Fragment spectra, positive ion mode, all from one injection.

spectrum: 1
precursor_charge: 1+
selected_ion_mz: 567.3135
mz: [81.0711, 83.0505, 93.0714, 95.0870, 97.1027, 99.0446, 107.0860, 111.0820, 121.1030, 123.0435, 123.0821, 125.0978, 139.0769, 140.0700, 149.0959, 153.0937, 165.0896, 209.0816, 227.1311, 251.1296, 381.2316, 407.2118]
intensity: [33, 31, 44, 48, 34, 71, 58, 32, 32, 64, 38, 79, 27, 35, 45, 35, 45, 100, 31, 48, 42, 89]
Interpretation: Fragments with one fitting formula: 149.0959 C10H13O+, 107.0860 C8H11+, 99.0446 C5H7O2+. Eluted at 4.6 min.

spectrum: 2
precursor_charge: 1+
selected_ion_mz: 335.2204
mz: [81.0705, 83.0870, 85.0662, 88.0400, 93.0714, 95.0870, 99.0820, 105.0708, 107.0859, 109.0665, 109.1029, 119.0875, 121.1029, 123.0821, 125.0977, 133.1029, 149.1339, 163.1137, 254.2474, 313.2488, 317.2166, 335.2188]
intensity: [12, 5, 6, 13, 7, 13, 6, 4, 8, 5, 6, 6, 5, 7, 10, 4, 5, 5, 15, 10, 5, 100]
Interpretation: Fragments with one fitting formula: 107.0859 C8H11+, 88.0400 C3H6NO2+, 81.0705 C6H9+. Eluted at 4.6 min.

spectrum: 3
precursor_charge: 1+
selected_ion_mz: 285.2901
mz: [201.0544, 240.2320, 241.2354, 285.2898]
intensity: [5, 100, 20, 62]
label: [null, "C15H30NO+ loss of C2H7N", null, "precursor"]
Interpretation: Likely N-[3-(Dimethylamino)propyl]dodecanamide, CCCCCCCCCCCC(=O)NCCCN(C)C or a close isomer (C17H36N2O, [M+H]+). Eluted at 4.6 min.
Possible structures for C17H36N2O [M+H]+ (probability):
- N-[3-(Dimethylamino)propyl]dodecanamide, CCCCCCCCCCCC(=O)NCCCN(C)C: 0.90
- not listed: 0.10

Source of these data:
Organism: Homo sapiens
Instrument: Q Exactive
Preparation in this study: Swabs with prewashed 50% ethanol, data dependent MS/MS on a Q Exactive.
Extract: 50% ethanol swab
Material: skin or object surface swab
Study: MS Group 4 Person 4.1 through 4.4
MassIVE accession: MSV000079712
